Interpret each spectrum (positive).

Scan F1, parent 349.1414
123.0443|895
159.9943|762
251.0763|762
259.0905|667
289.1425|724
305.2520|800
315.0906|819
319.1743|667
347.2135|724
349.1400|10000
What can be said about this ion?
Tentative composition C20H22NaO4+. This scan alone may not settle the call. RT = 7.6 min

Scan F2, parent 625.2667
301.1411|865 (C16H19N3O3+•)
389.1151|1118 (C22H17N2O5+)
503.2092|963
507.2357|996
575.2289|2163 (C34H31N4O5+ (loss of CH6O2))
607.2592|2817
608.2690|1028
623.2443|2000
623.3047|2375
625.2631|10000 (C35H37N4O7+ precursor)
Best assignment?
Tentative composition C35H37N4O7+. Likely class: Tetrapyrroles and derivatives. Estimated probability 0.83. RT = 7.7 min

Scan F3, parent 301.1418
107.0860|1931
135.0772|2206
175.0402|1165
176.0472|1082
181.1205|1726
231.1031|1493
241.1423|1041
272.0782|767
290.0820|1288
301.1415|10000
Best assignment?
Tentative composition C16H22NaO4+. This scan alone may not settle the call. RT = 7.7 min

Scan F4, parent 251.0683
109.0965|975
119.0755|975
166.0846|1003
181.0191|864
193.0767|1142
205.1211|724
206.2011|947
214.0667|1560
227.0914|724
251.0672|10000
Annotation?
Ion formula C14H12NaO3+; adduct and structure open. Another ion of the same compound would help confirm this. RT = 7.4 min

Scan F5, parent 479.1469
133.0996|755
229.0896|969
251.0683|10000 (C14H12NaO3+)
252.0694|755
257.0628|1094
269.0819|1849 (C16H13O4+)
371.1050|1107 (C25H16NaO2+ (loss of C3H8O4))
439.3152|830
477.2679|704
477.3368|1044
What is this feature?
Tentative composition C28H24NaO6+. Likely class: Pyrans. Estimated probability 0.60. RT = 7.4 min

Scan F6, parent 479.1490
81.0711|424
133.1018|503 (C10H13+)
148.9977|1830
251.0687|10000 (C14H12NaO3+)
252.0744|1171
253.1017|432 (C20H13+)
269.0797|2090 (C14H14NaO4+)
335.2571|1571
371.1090|448
476.3062|1084
Best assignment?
Tentative composition C28H24NaO6+. This scan alone may not settle the call. Estimated probability 0.62. RT = 7.5 min

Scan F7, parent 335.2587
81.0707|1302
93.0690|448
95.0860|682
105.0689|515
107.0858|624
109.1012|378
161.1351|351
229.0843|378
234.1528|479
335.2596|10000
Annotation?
Ion formula C21H35O3+; adduct and structure open. RT = 7.4 min

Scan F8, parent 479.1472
121.1012|807 (C9H13+)
148.9981|1708
167.0083|450
229.0868|641 (C14H13O3+)
251.0682|10000 (C14H12NaO3+)
252.0720|839
266.0679|549
269.0770|962
335.2592|3008
336.2621|450
What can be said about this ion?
Ion formula C28H24NaO6+; adduct and structure open. This scan alone may not settle the call. Estimated probability 0.96. RT = 7.5 min

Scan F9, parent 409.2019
123.0061|367
165.0188|10000 (C8H5O4+)
166.0208|1179
183.0288|544 (C8H7O5+)
193.0511|495
219.0680|473
221.0833|760
353.1381|9146 (C21H21O5+ (loss of C4H8))
354.1451|1631 (C21H22O5+•)
409.2007|6685 (C25H29O5+ precursor)
What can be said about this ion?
Tentative composition C25H29O5+. This scan alone may not settle the call. Estimated probability 0.90. RT = 7.4 min

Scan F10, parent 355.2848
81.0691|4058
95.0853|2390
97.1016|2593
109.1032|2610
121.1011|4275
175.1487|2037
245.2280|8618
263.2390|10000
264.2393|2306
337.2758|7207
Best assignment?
Ion formula C21H39O4+; adduct and structure open. This scan alone may not settle the call. RT = 7.4 min

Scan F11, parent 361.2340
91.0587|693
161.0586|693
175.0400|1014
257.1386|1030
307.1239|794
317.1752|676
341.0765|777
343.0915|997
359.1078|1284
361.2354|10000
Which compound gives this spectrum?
Tentative composition C20H34NaO4+. This scan alone may not settle the call. RT = 7.6 min

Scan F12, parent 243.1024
131.0502|1219 (C9H7O+ (loss of C6H8O2))
159.0430|392
173.0624|389
175.0391|799 (C10H7O3+ (loss of C5H8))
187.0396|715 (C11H7O3+ (loss of C4H8))
189.0546|3413 (C11H9O3+ (loss of C4H6))
190.0574|381
201.0547|868 (C12H9O3+ (loss of C3H6))
203.0718|329
243.1029|10000 (C15H15O3+ precursor)
Best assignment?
Ion formula C15H15O3+; adduct and structure open. This scan alone may not settle the call. Estimated probability 0.98. RT = 7.5 min.
Structure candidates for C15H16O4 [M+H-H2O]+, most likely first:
- 19% Auraptenol, C=C(C)C(O)Cc1c(OC)ccc2ccc(=O)oc12
- 6% Micromarin F, COc1ccc2ccc(=O)oc2c1CC=C(C)CO
- 75% not listed

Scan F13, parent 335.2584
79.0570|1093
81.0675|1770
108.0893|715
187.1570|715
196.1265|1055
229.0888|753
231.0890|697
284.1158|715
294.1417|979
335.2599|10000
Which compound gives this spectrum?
Tentative composition C21H35O3+. RT = 7.4 min

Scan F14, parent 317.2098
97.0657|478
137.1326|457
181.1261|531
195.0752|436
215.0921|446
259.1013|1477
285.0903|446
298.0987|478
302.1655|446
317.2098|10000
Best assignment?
Tentative composition C18H30NaO3+. Another ion of the same compound would help confirm this. RT = 7.5 min

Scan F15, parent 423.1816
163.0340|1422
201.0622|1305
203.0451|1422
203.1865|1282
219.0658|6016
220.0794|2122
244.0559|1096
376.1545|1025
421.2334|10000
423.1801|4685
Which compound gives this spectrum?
Tentative composition C25H27O6+. This scan alone may not settle the call. Some main peaks are unassigned, so the spectrum may be mixed. RT = 7.5 min

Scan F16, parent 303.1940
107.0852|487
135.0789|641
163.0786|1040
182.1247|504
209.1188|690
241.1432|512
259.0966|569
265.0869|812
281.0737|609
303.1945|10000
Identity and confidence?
Tentative composition C17H28NaO3+. This scan alone may not settle the call. RT = 7.4 min

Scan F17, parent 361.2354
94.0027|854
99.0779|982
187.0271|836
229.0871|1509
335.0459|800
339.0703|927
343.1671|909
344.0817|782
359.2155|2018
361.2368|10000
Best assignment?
Tentative composition C20H34NaO4+. This scan alone may not settle the call. RT = 7.6 min

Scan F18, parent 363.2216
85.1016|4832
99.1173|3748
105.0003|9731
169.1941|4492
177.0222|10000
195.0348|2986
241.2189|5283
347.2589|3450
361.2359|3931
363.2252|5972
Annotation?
Low-mass fragments fit 99.1173 C7H15+, 85.1016 C6H13+. No formula scored well. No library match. RT = 7.5 min

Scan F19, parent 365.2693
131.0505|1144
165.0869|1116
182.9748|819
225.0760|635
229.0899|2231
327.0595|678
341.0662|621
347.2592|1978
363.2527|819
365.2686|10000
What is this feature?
Tentative composition C22H37O4+. RT = 7.4 min

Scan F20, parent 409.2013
153.0182|3176 (C7H5O4+)
201.1284|1272 (C14H17O+)
267.0646|1677 (C16H11O4+ (loss of C9H18O))
279.0625|1158
297.0725|1202
335.1263|3999
341.1344|1582
353.1396|10000 (C21H21O5+ (loss of C4H8))
354.1420|1747
409.2009|7583 (C25H29O5+ precursor)
What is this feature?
Ion C25H29O5+, likely [M+H]+ of C25H28O5; structure open. This scan alone may not settle the call. Estimated probability 0.77. RT = 7.6 min.
Structure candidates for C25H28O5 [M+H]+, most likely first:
- 28% Abyssinone V, CC(C)=CCc1cc(C2CC(=O)c3c(O)cc(O)cc3O2)cc(CC=C(C)C)c1O
- 72% not listed

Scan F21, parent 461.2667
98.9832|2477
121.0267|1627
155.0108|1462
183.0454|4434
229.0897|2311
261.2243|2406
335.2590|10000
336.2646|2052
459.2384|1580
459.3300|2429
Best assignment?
Tentative composition C23H42O7P+. RT = 7.6 min

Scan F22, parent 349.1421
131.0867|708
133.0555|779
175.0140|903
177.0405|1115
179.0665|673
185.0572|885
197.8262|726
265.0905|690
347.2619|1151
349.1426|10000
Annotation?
Tentative composition C20H22NaO4+. This scan alone may not settle the call. RT = 7.6 min

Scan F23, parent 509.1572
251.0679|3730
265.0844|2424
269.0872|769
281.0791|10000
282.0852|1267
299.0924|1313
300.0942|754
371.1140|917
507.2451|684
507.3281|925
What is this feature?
Reads as metal adduct ion. Estimated probability 0.57. RT = 7.4 min

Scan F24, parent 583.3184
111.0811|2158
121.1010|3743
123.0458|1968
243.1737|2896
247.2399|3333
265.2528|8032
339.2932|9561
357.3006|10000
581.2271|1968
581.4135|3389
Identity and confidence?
Low-mass fragments fit 121.1010 C9H13+, 111.0811 C7H11O+. No formula scored well. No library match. RT = 7.6 min

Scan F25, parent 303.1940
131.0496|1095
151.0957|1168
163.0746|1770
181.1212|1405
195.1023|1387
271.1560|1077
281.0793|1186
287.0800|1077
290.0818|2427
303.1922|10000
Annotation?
Tentative composition C17H28NaO3+. This scan alone may not settle the call. RT = 7.4 min

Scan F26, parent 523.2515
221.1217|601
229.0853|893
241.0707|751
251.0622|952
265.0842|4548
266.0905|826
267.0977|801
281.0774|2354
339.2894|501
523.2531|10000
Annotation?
No formula scored well. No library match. RT = 7.4 min

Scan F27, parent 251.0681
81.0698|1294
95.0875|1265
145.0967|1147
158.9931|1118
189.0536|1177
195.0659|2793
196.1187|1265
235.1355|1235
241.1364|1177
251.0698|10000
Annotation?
Low-mass fragments fit 145.0967 C6H13N2O2+, 81.0698 C6H9+. No formula scored well. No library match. RT = 7.4 min

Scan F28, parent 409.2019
153.0187|2216 (C7H5O4+)
201.0557|1096 (C12H9O3+)
201.1268|1683 (C14H17O+)
267.0647|1735 (C16H11O4+ (loss of C9H18O))
285.0760|877 (C16H13O5+ (loss of C9H16))
335.1289|3521 (C21H19O4+ (loss of C4H10O))
336.1299|1063
353.1392|9629 (C21H21O5+ (loss of C4H8))
354.1409|2896
409.2018|10000 (C25H29O5+ precursor)
Annotation?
Tentatively Abyssinone V, CC(C)=CCc1cc(C2CC(=O)c3c(O)cc(O)cc3O2)cc(CC=C(C)C)c1O or a related isomer (C25H28O5, [M+H]+). Likely class: Flavonoids. Estimated probability 0.50. RT = 7.7 min.
Structure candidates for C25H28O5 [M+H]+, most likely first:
- 36% Abyssinone V, CC(C)=CCc1cc(C2CC(=O)c3c(O)cc(O)cc3O2)cc(CC=C(C)C)c1O
- 5% CC(C)=CCc1cc(C2CC(=O)c3c(O)cc(O)cc3O2)cc2c1OC(C)(C)CC2
- 59% not listed

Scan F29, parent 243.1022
131.0492|2427 (C9H7O+ (loss of C6H8O2))
159.0447|841 (C10H7O2+ (loss of C5H8O))
173.0583|1108
175.0404|841
185.0589|464 (C12H9O2+ (loss of C3H6O))
187.0383|1366 (C11H7O3+ (loss of C4H8))
189.0553|4729 (C11H9O3+ (loss of C4H6))
201.0566|1024
210.0720|519
243.1026|10000 (C15H15O3+ precursor)
What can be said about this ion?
Ion formula C15H15O3+; adduct and structure open. This scan alone may not settle the call. Estimated probability 0.97. RT = 7.6 min.
Structure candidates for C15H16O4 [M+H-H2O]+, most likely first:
- 19% Auraptenol, C=C(C)C(O)Cc1c(OC)ccc2ccc(=O)oc12
- 6% Micromarin F, COc1ccc2ccc(=O)oc2c1CC=C(C)CO
- 75% not listed

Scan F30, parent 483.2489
95.0838|311
148.9978|2778 (C2H7NaO4P+)
167.0104|223
251.0663|259 (C7H17NaO6P+)
252.0724|492
253.0964|212 (C11H19NaO3P+)
259.0980|474
335.2572|671
336.2603|256
483.2496|10000 (C23H41NaO7P+ precursor)
Best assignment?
Tentatively CCC=CCC=CCC=CCCCCCCCC(=O)OCC(O)COP(=O)(O)OCC or a related isomer (C23H41O7P, [M+Na]+). Likely class: Glycerophospholipids. This scan alone may not settle the call. Estimated probability 0.51. RT = 7.4 min.
Structure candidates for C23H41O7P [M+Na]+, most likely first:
- 35% CCC=CCC=CCC=CCCCCCCCC(=O)OCC(O)COP(=O)(O)OCC
- 65% not listed

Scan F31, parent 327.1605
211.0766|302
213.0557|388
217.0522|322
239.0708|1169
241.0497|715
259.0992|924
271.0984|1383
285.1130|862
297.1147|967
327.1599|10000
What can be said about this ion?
Ion formula C20H23O4+; adduct and structure open. This scan alone may not settle the call. RT = 7.5 min

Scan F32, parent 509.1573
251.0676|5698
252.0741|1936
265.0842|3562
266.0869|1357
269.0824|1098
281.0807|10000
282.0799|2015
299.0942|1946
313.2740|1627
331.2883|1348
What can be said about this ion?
Reads as metal adduct ion. Estimated probability 0.57. RT = 7.6 min

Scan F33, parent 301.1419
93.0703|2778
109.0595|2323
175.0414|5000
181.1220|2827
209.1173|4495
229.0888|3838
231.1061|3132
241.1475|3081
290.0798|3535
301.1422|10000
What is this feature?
Tentative composition C16H22NaO4+. This scan alone may not settle the call. Some main peaks are unassigned, so the spectrum may be mixed. RT = 7.6 min

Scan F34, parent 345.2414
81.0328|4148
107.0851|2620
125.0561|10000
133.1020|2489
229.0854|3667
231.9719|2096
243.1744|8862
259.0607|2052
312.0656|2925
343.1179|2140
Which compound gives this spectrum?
Tentative composition C20H34NaO3+. This scan alone may not settle the call. Some main peaks are unassigned, so the spectrum may be mixed. RT = 7.4 min

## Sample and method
Source: Citrus sinensis
Instrument: maXis 4G
Preparation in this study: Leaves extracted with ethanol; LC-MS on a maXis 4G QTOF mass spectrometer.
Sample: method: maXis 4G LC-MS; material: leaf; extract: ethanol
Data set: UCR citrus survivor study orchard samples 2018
